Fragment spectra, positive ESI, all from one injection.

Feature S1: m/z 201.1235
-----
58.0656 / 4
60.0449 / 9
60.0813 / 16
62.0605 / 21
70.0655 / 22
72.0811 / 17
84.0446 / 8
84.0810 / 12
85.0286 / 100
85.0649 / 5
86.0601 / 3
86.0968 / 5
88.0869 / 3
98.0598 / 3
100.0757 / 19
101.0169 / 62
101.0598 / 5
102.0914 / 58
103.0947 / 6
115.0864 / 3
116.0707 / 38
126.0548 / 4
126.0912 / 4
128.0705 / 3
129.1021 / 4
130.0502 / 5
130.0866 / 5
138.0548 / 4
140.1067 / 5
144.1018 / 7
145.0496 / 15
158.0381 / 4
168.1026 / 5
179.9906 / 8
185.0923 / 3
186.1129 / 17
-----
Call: Likely formula C9H16N2O3 ([M+H]+, ion C9H17N2O3+). Estimated probability 0.71. RT 0.3 min.
Fragment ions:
- 58.0656 C3H8N+
- 60.0449 C2H6NO+
- 60.0813 C3H10N+
- 62.0605 C2H8NO+
- 70.0655 C4H8N+
- 72.0811 C4H10N+
- 84.0446 C4H6NO+
- 84.0810 C5H10N+
- 85.0286 C4H5O2+
- 85.0649 C5H9O+
- 86.0968 C5H12N+
- 100.0757 C5H10NO+
- 101.0598 C5H9O2+
- 102.0914 C5H12NO+ loss of C4H5NO2
- 116.0707 C5H10NO2+ loss of C4H7NO
- 126.0912 C7H12NO+ loss of C2H5NO2
- 130.0502 C5H8NO3+ loss of C4H9N
- 130.0866 C6H12NO2+ loss of C3H5NO
- 138.0548 C7H8NO2+ loss of C2H9NO
- 140.1067 C8H14NO+ loss of CH3NO2
- 144.1018 C7H14NO2+ loss of C2H3NO

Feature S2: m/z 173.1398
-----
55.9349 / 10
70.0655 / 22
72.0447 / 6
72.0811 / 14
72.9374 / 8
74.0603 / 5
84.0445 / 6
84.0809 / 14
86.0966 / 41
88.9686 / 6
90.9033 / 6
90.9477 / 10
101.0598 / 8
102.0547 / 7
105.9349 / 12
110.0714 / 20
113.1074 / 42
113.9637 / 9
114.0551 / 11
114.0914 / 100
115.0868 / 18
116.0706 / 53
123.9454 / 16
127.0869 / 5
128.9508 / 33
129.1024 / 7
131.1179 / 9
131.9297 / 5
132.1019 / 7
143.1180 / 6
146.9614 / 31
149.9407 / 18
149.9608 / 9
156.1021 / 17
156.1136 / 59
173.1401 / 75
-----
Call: [M+H]+ of C7H16N4O; a weak lead is Acetylagmatine, CC(=O)NCCCCNC(=N)N or something close to it. Estimated probability 0.52. RT 0.3 min.
Fragment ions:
- 70.0655 C4H8N+
- 72.0447 C3H6NO+
- 72.0811 C4H10N+
- 74.0603 C3H8NO+ loss of C4H9N3
- 84.0445 C4H6NO+ loss of C3H11N3
- 84.0809 C5H10N+ loss of C2H7N3O
- 86.0966 C5H12N+ loss of C2H5N3O
- 110.0714 C5H8N3+ loss of C2H9NO
- 113.1074 C6H13N2+ loss of CH4N2O
- 114.0914 C6H12NO+ loss of CH5N3
- 115.0868 C5H11N2O+ loss of C2H6N2
- 127.0869 C6H11N2O+ loss of CH6N2
- 129.1024 C6H13N2O+ loss of CH4N2
- 131.1179 C6H15N2O+ loss of CH2N2
- 156.1136 C7H14N3O+ loss of NH3
- 173.1401 precursor
Structure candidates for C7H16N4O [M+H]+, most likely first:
- Acetylagmatine, CC(=O)NCCCCNC(=N)N (0.38)
- not listed (0.62)

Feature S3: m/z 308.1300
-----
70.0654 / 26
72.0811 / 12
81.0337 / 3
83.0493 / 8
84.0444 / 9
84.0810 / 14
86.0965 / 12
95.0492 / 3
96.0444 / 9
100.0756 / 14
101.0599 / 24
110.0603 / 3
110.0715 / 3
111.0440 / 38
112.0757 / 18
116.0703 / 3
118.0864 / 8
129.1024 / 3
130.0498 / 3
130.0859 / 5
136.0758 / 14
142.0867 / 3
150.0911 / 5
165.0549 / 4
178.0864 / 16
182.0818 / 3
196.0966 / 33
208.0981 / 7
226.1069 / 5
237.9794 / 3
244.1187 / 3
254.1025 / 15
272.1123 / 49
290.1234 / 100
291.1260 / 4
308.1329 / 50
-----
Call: Fragments with one fitting formula: 136.0758 C8H10NO+, 118.0864 C5H12NO2+, 112.0757 C6H10NO+, 111.0440 C6H7O2+, 101.0599 C5H9O2+, 100.0756 C5H10NO+, 96.0444 C5H6NO+, 86.0965 C5H12N+, 84.0810 C5H10N+, 84.0444 C4H6NO+, 83.0493 C5H7O+, 72.0811 C4H10N+, 70.0654 C4H8N+. Possible markers: 70.0654 (proline immonium). RT 0.4 min.

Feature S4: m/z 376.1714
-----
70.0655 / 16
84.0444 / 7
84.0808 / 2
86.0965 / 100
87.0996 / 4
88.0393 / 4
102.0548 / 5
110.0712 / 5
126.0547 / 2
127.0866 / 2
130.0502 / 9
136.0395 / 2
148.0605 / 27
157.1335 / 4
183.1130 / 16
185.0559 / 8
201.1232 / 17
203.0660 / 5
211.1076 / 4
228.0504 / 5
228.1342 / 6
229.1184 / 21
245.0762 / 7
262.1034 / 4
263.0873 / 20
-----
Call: [M+H]+ of C15H25N3O8; a weak lead is Ile-Asp-Glu, CCC(C)C(N)C(=O)NC(CC(=O)O)C(=O)NC(CCC(=O)O)C(=O)O or something close to it. Estimated probability 0.52. RT 0.4 min.
Fragment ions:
- 70.0655 C4H8N+
- 84.0444 C4H6NO+
- 86.0965 C5H12N+
- 88.0393 C3H6NO2+
- 102.0548 C4H8NO2+
- 110.0712 C5H8N3+
- 130.0502 C5H8NO3+
- 148.0605 C5H10NO4+
- 157.1335 C8H17N2O+
- 183.1130 C9H15N2O2+
- 185.0559 C7H9N2O4+
- 201.1232 C9H17N2O3+
- 203.0660 C7H11N2O5+
- 228.0504 C9H10NO6+
- 228.1342 C10H18N3O3+
- 229.1184 C10H17N2O4+
- 245.0762 C9H13N2O6+
- 263.0873 C9H15N2O7+
Structure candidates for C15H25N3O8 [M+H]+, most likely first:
- Ile-Asp-Glu, CCC(C)C(N)C(=O)NC(CC(=O)O)C(=O)NC(CCC(=O)O)C(=O)O (0.38)
- Leu-Asp-Glu, CC(C)CC(N)C(=O)NC(CC(=O)O)C(=O)NC(CCC(=O)O)C(=O)O (0.05)
- not listed (0.57)

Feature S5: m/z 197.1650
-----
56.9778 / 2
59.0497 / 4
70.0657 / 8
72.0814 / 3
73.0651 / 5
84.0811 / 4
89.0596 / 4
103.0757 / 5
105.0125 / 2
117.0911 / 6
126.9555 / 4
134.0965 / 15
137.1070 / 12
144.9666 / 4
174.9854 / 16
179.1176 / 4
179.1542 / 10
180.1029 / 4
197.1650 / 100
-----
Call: Best ion formula, uncertain: C11H21N2O+. Estimated probability 0.65. RT 1.2 min.
Fragment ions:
- 59.0497 C3H7O+
- 70.0657 C4H8N+
- 72.0814 C4H10N+
- 73.0651 C4H9O+
- 84.0811 C5H10N+
- 134.0965 C9H12N+ loss of C2H9NO
- 137.1070 C8H13N2+ loss of C3H8O
- 179.1542 C11H19N2+ loss of H2O
- 197.1650 precursor

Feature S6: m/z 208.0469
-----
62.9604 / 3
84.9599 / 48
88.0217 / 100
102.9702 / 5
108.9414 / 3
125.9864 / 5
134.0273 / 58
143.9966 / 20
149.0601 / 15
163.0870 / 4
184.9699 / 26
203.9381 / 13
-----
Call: Likely formula C7H13NO2S2 ([M+H]+, ion C7H14NO2S2+). Estimated probability 0.89. RT 1.4 min.
Fragment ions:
- 88.0217 C3H6NS+
- 134.0273 C4H8NO2S+ loss of C3H6S
Structure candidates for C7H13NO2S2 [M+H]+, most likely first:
- methyl 3-(dimethylcarbamothioylsulfanyl)propanoate, COC(=O)CCSC(=S)N(C)C (0.28)
- CC(CC(=O)O)SC(=S)N(C)C (in silico) (0.07)
- not listed (0.65)

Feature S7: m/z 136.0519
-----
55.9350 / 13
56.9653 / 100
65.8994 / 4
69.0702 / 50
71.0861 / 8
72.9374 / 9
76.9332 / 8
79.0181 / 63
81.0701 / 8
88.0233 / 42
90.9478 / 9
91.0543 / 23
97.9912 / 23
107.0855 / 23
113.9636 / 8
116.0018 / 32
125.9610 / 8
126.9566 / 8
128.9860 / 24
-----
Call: Fragments with one fitting formula: 91.0543 C7H7+, 79.0181 C5H3O+, 71.0861 C5H11+, 69.0702 C5H9+. Possible markers: 91.0543 (benzyl or tropylium). RT 1.7 min.

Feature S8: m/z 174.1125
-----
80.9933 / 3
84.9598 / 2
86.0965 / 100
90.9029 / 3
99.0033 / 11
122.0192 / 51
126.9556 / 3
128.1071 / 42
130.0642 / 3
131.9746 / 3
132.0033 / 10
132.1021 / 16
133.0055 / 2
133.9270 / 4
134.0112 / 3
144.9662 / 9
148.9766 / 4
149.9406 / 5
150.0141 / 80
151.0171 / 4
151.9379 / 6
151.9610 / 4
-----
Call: [M+H]+ of C8H15NO3; a weak lead is N-acetyl-l-leucine, CC(=O)NC(CC(C)C)C(=O)O or something close to it. This scan alone may not settle the call. Estimated probability 0.59. RT 2.1 min.
Fragment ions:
- 86.0965 C5H12N+ loss of C3H4O3
- 128.1071 C7H14NO+ loss of CH2O2
- 132.1021 C6H14NO2+ loss of C2H2O
Structure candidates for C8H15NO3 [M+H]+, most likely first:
- N-acetyl-l-leucine, CC(=O)NC(CC(C)C)C(=O)O (0.59)
- N-Acetyl-allo-isoleucine, CCC(C)C(NC(C)=O)C(=O)O (0.06)
- N-acetyl-d-norleucine, CCCCC(NC(C)=O)C(=O)O (0.05)
- not listed (0.30)

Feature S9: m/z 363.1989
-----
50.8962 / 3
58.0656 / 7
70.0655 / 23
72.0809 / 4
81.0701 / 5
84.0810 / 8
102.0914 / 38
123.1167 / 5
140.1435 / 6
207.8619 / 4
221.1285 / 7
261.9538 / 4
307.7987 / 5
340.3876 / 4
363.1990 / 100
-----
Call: Fragments with one fitting formula: 140.1435 C9H18N+, 123.1167 C9H15+, 102.0914 C5H12NO+, 84.0810 C5H10N+, 81.0701 C6H9+, 72.0809 C4H10N+, 70.0655 C4H8N+, 58.0656 C3H8N+. Possible markers: 84.0810 (lysine or pipecolate immonium), 70.0655 (proline immonium). RT 2.5 min.

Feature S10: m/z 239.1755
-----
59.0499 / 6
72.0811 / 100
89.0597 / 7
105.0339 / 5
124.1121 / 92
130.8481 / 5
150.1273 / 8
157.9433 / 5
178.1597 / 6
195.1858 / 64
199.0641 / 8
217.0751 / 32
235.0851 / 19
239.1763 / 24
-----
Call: Best ion formula, uncertain: C13H23N2O2+. Estimated probability 0.76. RT 2.7 min.
Fragment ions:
- 59.0499 C3H7O+
- 72.0811 C4H10N+
- 105.0339 C7H5O+
- 124.1121 C8H14N+
- 150.1273 C10H16N+ loss of C3H7NO2
- 178.1597 C12H20N+ loss of CH3NO2
- 195.1858 C12H23N2+ loss of CO2
- 239.1763 precursor

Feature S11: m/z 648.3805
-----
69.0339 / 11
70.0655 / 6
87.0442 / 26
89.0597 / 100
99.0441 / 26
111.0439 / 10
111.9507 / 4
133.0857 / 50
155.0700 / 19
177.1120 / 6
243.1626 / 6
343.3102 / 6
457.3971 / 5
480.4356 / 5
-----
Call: Likely formula C28H54O15 ([M+NH4]+, ion C28H58NO15+). Estimated probability 0.85. RT 3.0 min.
Fragment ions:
- 69.0339 C4H5O+
- 87.0442 C4H7O2+
- 89.0597 C4H9O2+
- 99.0441 C5H7O2+
- 111.0439 C6H7O2+
- 133.0857 C6H13O3+
- 155.0700 C8H11O3+
- 177.1120 C8H17O4+
Structure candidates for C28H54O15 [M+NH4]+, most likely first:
- O=C(O)CCCCC(=O)OCCOCCOCCOCCOCCOCCOCCOCCOCCOCCOCCO (0.20)
- OCCOCCOCCOCCOCCOCCOC1COC2C(OCCOCCOCCOCCOCCO)COC12 (in silico) (0.05)
- not listed (0.75)

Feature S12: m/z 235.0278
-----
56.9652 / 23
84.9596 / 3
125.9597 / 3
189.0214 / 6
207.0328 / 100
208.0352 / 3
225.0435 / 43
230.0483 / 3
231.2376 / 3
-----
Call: Likely siloxane background ion. Estimated probability 0.95. RT 3.6 min.

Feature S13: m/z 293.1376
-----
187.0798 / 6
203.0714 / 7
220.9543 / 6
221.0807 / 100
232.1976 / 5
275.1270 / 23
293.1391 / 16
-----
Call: Best ion formula, uncertain: C16H21O5+. This scan alone may not settle the call. Estimated probability 0.80. RT 3.8 min.
Fragment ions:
- 221.0807 C12H13O4+ loss of C4H8O
- 275.1270 C16H19O4+ loss of H2O
- 293.1391 precursor

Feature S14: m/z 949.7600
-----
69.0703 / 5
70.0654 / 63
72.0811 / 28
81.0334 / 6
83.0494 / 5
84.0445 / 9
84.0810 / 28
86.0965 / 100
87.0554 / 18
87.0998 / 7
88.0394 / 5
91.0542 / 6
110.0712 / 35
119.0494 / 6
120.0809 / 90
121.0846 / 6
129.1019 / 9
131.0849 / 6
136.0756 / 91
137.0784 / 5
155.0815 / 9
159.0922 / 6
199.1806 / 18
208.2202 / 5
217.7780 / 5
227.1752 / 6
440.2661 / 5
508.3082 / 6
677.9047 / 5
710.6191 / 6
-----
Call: Fragments with one fitting formula: 159.0922 C10H11N2+, 155.0815 C7H11N2O2+, 136.0756 C8H10NO+, 131.0849 C10H11+, 120.0809 C8H10N+, 110.0712 C5H8N3+, 91.0542 C7H7+, 88.0394 C3H6NO2+, 87.0554 C3H7N2O+, 86.0965 C5H12N+, 84.0810 C5H10N+, 84.0445 C4H6NO+, 81.0334 C5H5O+, 72.0811 C4H10N+, 70.0654 C4H8N+. Possible markers: 136.0756 (tyrosine immonium), 120.0809 (phenylalanine immonium), 110.0712 (histidine immonium). RT 4.6 min.

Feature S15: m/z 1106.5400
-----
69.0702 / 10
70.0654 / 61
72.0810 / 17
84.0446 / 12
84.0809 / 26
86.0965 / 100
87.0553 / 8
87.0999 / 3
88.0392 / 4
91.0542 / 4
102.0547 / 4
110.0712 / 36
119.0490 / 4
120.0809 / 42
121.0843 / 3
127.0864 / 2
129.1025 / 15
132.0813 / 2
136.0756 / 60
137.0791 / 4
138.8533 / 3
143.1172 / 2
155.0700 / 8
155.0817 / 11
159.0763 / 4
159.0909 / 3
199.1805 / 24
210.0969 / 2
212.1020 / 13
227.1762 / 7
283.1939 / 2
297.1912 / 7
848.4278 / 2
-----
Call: Fragments with one fitting formula: 155.0817 C7H11N2O2+, 136.0756 C8H10NO+, 129.1025 C6H13N2O+, 120.0809 C8H10N+, 110.0712 C5H8N3+, 87.0553 C3H7N2O+, 86.0965 C5H12N+, 84.0809 C5H10N+, 84.0446 C4H6NO+, 72.0810 C4H10N+, 70.0654 C4H8N+, 69.0702 C5H9+. Possible markers: 136.0756 (tyrosine immonium), 120.0809 (phenylalanine immonium), 110.0712 (histidine immonium). RT 4.6 min.

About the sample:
Organism: Homo sapiens
Mass spectrometer: Q Exactive
Study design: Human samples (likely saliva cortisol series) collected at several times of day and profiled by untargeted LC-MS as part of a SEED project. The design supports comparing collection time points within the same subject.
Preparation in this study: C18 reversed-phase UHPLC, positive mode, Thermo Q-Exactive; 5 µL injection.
Time: 16:00
Method: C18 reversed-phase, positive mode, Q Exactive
Title: SEED - - part 1 Jan 2018
